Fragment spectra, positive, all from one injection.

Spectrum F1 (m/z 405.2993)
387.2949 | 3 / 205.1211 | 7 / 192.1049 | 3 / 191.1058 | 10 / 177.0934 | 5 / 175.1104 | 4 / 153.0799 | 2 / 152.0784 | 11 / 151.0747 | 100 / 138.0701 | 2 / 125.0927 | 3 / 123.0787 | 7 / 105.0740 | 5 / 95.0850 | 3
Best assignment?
Ion formula probably C25H41O4+. A better scan would help confirm this. Estimated probability 0.84. Retention time: 11.1 min.
Annotated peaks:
m/z 151.0747 C9H11O2+
m/z 191.1058 C12H15O2+
m/z 205.1211 C13H17O2+
Ranked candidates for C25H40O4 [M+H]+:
11'-Carboxy-gamma-chromanol, Cc1c(O)cc2c(c1C)OC(C)(CCCC(C)CCCC(C)CCC(=O)O)CC2 0.15
something else 0.85

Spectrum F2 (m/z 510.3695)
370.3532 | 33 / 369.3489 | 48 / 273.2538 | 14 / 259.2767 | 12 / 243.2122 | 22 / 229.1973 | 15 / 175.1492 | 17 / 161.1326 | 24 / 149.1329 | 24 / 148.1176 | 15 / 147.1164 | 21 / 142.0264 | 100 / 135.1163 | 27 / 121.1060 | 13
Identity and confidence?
Ion formula probably C29H53NO4P+. Class: Steroids and steroid derivatives. A better scan would help confirm this. Estimated probability 0.71. Retention time: 11.0 min.
Annotated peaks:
m/z 135.1163 C10H15+
m/z 142.0264 C2H9NO4P+
m/z 147.1164 C11H15+
m/z 149.1329 C11H17+
m/z 161.1326 C12H17+
m/z 369.3489 C27H45+
Ranked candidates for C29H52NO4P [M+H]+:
CC(C)CCCC(C)C1CCC2C3CC=C4CC(OP(=O)(O)OCCN)CCC4(C)C3CCC12C 0.14
something else 0.86

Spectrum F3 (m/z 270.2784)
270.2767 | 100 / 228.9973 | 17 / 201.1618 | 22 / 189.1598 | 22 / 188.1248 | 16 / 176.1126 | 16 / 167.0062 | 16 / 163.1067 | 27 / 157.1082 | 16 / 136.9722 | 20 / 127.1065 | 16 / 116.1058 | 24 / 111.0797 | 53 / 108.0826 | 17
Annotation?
Ion formula probably C17H36NO+. Much of the strong signal is not assigned to this ion. Retention time: 11.8 min.

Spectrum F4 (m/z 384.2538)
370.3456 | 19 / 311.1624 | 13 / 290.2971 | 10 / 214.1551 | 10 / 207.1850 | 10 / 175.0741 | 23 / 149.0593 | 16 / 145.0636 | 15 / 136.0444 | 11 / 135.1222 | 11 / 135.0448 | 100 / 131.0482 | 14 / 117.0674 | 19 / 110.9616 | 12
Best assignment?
Composition C24H34NO3+; not identified further. Retention time: 10.9 min.

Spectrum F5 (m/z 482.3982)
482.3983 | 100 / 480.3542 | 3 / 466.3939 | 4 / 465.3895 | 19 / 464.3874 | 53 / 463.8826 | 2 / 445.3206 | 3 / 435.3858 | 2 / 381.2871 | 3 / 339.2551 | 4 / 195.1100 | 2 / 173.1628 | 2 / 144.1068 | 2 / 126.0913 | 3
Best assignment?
Mass differences fit H2O to 464.3874. Small ions: 126.0913 C7H12NO+. Retention time: 11.0 min.

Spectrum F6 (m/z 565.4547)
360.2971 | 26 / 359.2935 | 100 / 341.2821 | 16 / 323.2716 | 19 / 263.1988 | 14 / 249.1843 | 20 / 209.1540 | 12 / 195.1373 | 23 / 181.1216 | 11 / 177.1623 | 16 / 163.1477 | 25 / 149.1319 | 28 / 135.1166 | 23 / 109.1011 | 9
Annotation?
Small ions: 163.1477 C12H19+, 149.1319 C11H17+, 135.1166 C10H15+, 109.1011 C8H13+. Ranked ion formulas (unconfirmed): C33H61N2O5+ (score 0.16, explains 90%). Retention time: 9.9 min.

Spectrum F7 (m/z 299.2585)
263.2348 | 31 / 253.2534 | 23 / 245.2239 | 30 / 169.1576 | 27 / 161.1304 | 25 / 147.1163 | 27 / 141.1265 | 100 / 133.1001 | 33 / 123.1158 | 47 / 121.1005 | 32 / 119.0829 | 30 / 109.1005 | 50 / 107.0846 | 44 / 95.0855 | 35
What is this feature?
Tentatively 10-Oxooctadecanoic acid, CCCCCCCCC(=O)CCCCCCCCC(=O)O (C18H34O3, [M+H]+). Estimated probability 0.61. Retention time: 10.6 min.
Annotated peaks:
m/z 95.0855 C7H11+
m/z 107.0846 C8H11+
m/z 109.1005 C8H13+
m/z 121.1005 C9H13+
m/z 123.1158 C9H15+
m/z 133.1001 C10H13+
m/z 141.1265 C9H17O+
m/z 147.1163 C11H15+
m/z 169.1576 C11H21O+
m/z 253.2534 C17H33O+ (CH2O2 lost)
m/z 263.2348 C18H31O+ (2 H2O lost)
Ranked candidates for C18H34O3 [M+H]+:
10-Oxooctadecanoic acid, CCCCCCCCC(=O)CCCCCCCCC(=O)O 0.61
FA 18:1+1O, CCCCCCCCC1OC1CCCCCCCC(=O)O 0.04
something else 0.35

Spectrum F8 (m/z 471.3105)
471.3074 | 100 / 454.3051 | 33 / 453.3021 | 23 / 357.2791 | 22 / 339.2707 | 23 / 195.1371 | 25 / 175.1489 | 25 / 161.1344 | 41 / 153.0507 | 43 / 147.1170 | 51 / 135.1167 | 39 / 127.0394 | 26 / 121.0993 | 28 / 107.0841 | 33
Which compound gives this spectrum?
Ion formula probably C29H43O5+. Much of the strong signal is not assigned to this ion. Retention time: 10.7 min.

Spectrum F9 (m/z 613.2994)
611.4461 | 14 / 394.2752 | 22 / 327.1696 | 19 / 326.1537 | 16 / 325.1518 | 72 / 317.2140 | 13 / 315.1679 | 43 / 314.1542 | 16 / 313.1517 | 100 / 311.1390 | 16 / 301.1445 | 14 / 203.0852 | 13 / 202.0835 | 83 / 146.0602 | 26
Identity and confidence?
Ion formula probably C33H42N4NaO6+. A better scan would help confirm this. Estimated probability 0.70. Retention time: 9.8 min.
Annotated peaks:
m/z 146.0602 C9H8NO+
m/z 202.0835 C10H13NNaO2+
m/z 301.1445 C19H17N4+
m/z 313.1517 C16H22N2NaO3+
m/z 317.2140 C12H30N4NaO4+
m/z 394.2752 C26H36NO2+

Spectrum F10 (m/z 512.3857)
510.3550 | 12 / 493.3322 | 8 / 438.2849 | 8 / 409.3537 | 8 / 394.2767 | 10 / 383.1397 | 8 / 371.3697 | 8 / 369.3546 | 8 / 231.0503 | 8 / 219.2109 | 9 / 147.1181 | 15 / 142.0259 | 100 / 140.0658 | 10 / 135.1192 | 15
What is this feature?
Composition C29H55NO4P+; not identified further. A better scan would help confirm this. Estimated probability 0.92. Retention time: 11.3 min.
Annotated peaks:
m/z 219.2109 C16H27+

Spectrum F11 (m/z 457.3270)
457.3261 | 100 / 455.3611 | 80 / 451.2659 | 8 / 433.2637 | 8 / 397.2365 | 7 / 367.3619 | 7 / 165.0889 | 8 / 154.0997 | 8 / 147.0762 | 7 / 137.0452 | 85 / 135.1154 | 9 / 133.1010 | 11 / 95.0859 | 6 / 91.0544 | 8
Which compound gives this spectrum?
Ion formula probably C27H46NaO4+. Another ion of the same compound would help confirm this. Much of the strong signal is not assigned to this ion. Retention time: 10.0 min.

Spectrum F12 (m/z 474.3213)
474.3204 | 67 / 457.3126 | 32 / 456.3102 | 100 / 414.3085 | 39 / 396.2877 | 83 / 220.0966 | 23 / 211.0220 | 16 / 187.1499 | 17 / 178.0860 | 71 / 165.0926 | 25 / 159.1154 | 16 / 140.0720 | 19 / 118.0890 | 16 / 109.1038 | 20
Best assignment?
Ion formula probably C28H44NO5+. Retention time: 9.8 min.

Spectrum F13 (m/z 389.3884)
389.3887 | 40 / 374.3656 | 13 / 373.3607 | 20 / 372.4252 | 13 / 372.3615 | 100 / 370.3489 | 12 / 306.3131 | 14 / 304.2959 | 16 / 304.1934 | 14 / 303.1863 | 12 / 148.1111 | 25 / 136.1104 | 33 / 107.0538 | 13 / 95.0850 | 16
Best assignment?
Ion formula probably C26H49N2+. Retention time: 11.2 min.

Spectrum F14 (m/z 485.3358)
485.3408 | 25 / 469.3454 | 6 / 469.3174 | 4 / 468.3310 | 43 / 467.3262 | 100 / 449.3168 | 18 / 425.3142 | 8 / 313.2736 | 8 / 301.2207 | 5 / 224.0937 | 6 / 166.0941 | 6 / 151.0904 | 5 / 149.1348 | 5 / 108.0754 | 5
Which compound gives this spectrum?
Ion C29H45N2O4+, likely [M+H]+ of C29H44N2O4; structure open. Estimated probability 0.82. Retention time: 9.7 min.
Annotated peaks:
m/z 313.2736 C19H37O3+
m/z 425.3142 C27H41N2O2+ (C2H4O2 lost)
m/z 449.3168 C29H41N2O2+ (2 H2O lost)
m/z 467.3262 C29H43N2O3+ (H2O lost)
m/z 485.3408 precursor
Ranked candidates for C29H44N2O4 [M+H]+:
CC(CCC(=O)Nc1ncccc1O)C1CCC2C3C(O)CC4CC(O)CCC4(C)C3CCC12C (in silico) 0.07
CC(CCC(=O)Nc1ncccc1O)C1CCC2C3CCC4CC(O)CCC4(C)C3CC(O)C12C (in silico) 0.05
CC(CCC(=O)Nc1ccncc1)C1CCC2C3C(O)C(O)C4CC(O)CCC4(C)C3CCC12C (in silico) 0.03
something else 0.85

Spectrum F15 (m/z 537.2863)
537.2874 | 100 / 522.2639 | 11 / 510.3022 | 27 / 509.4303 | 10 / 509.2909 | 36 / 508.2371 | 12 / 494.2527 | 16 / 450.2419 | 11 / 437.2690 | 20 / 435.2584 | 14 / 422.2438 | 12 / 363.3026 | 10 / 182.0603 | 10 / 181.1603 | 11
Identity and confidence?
Mass differences fit CO to 509.2909. Retention time: 11.7 min.

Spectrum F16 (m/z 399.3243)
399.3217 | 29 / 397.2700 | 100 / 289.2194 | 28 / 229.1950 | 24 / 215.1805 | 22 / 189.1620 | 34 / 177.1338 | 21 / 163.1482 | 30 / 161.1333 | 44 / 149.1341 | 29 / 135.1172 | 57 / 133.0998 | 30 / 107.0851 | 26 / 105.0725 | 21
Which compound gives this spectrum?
Composition C27H43O2+; not identified further. Retention time: 10.1 min.

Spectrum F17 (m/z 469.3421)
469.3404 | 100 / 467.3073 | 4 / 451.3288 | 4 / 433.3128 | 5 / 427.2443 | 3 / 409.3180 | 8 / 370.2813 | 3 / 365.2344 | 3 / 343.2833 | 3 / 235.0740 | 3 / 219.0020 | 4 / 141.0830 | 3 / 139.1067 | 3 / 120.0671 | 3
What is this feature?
Ion formula probably C29H45N2O3+. Retention time: 11.4 min.

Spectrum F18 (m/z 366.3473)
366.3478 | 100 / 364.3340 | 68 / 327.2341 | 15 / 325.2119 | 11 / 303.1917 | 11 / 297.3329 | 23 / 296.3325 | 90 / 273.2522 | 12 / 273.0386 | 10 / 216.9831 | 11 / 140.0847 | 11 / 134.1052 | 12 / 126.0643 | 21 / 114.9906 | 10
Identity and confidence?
No confident match or formula. Retention time: 11.0 min.

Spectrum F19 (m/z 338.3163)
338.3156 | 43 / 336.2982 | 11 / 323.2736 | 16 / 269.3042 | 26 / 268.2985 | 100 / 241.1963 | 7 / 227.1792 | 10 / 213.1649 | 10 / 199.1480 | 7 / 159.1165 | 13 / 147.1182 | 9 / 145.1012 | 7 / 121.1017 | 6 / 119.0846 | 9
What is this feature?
Small ions: 121.1017 C9H13+, 119.0846 C9H11+. Ranked ion formulas (unconfirmed): C20H40N3O+ (score 0.18, explains 39%). Retention time: 10.0 min.

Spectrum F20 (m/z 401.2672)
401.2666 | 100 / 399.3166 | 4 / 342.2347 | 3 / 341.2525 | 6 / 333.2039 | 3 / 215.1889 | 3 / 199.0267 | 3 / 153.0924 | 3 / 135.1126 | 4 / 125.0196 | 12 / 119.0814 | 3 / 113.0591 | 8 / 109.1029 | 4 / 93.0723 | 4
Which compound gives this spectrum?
Mass differences fit C5H8 to 333.2039. Retention time: 11.5 min.

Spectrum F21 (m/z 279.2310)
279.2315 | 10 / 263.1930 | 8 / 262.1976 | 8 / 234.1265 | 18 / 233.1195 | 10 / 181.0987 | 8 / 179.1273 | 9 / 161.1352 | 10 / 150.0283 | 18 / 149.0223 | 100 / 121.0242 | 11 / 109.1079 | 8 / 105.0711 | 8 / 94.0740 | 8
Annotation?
Composition C18H31O2+; not identified further. A better scan would help confirm this. Much of the strong signal is not assigned to this ion. Retention time: 11.2 min.

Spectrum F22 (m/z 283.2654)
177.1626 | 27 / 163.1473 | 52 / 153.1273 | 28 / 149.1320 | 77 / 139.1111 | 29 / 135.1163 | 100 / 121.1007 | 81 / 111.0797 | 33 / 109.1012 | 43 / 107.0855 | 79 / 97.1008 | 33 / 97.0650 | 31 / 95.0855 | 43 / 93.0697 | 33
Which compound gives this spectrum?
No annotation. Retention time: 10.3 min.

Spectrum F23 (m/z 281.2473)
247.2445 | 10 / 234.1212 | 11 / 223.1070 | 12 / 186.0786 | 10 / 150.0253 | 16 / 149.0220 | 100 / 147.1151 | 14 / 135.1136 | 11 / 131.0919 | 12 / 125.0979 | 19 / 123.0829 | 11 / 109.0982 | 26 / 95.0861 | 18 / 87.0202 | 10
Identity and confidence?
Ion formula probably C18H33O2+. Much of the strong signal is not assigned to this ion. Retention time: 10.6 min.

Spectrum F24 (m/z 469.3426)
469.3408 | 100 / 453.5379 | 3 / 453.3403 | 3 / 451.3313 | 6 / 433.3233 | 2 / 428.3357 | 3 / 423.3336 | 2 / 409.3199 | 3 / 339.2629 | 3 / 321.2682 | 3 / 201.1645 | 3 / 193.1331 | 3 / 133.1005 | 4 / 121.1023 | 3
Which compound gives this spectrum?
Ion formula probably C29H45N2O3+. Retention time: 10.8 min.

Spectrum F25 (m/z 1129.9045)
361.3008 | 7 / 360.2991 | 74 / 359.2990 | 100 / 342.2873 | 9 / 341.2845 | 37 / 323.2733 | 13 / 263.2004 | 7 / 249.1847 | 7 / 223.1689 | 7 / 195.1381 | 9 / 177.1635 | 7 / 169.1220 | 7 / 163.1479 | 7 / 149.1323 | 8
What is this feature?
Small ions: 163.1479 C12H19+, 149.1323 C11H17+. Retention time: 9.9 min.

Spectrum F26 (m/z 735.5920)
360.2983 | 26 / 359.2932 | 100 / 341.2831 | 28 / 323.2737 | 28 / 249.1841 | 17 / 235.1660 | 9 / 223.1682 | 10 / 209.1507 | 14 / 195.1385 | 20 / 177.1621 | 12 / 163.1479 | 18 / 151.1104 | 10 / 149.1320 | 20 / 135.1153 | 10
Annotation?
Tentatively CC(CCC(=O)OC1CCC2(C)C(CCC3C2CCC2(C)C(C(C)CCC(=O)O)CCC32)C1)C1CCC2C3CCC4CC(O)CCC4(C)C3CCC12C or a related isomer (C48H78O5, [M+H]+). Class: Steroids and steroid derivatives. Estimated probability 0.51. Retention time: 9.9 min.
Annotated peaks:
m/z 149.1320 C11H17+
m/z 151.1104 C10H15O+
m/z 163.1479 C12H19+
m/z 195.1385 C12H19O2+
m/z 223.1682 C14H23O2+
m/z 249.1841 C16H25O2+
m/z 323.2737 C24H35+
m/z 341.2831 C24H37O+
m/z 359.2932 C24H39O2+
Ranked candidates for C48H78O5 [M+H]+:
CC(CCC(=O)OC1CCC2(C)C(CCC3C2CCC2(C)C(C(C)CCC(=O)O)CCC32)C1)C1CCC2C3CCC4CC(O)CCC4(C)C3CCC12C 0.25
CC(CCC(=O)OC(=O)CCC(C)C1CCC2C3CCC4CC(O)CCC4(C)C3CCC12C)C1CCC2C3CCC4CC(O)CCC4(C)C3CCC12C 0.04
something else 0.71

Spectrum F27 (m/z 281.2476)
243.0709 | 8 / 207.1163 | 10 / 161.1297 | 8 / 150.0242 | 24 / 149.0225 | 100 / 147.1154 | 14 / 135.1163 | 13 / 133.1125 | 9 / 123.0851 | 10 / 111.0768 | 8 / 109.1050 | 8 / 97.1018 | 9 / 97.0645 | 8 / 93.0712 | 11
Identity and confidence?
Ion formula probably C18H33O2+. Much of the strong signal is not assigned to this ion. Retention time: 10.8 min.

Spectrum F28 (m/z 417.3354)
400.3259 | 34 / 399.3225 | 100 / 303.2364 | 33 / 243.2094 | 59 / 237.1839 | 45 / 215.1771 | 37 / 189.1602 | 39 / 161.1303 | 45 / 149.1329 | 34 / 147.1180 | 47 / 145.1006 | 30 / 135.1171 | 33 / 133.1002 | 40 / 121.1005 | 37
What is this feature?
Composition C27H45O3+; not identified further. Retention time: 10.0 min.

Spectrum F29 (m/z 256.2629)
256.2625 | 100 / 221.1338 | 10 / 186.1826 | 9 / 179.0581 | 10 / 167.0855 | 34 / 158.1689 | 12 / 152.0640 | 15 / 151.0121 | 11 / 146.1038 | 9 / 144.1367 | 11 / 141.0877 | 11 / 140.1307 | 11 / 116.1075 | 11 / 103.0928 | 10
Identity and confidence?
Ion formula probably C16H34NO+. A better scan would help confirm this. Retention time: 11.3 min.

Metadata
The study covers: Homo sapiens, Rattus norvegicus
Mass spectrometer: maXis
Preparation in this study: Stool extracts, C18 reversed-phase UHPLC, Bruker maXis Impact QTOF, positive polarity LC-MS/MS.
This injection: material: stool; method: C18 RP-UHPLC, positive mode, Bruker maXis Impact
Data set: Global Stool Dataset - C18-LC-MS/MS Positive polarity
Accession: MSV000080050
